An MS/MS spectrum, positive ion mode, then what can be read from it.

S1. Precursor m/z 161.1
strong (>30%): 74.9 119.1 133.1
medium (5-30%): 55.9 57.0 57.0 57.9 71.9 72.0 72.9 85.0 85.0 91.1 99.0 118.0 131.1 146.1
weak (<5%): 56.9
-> Reads as inorganic or metal-containing ion. A better scan would help confirm this. It comes off at 11.9 min.

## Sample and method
Acquired on: ABI Sciex 5600 TripleTOF
Sample: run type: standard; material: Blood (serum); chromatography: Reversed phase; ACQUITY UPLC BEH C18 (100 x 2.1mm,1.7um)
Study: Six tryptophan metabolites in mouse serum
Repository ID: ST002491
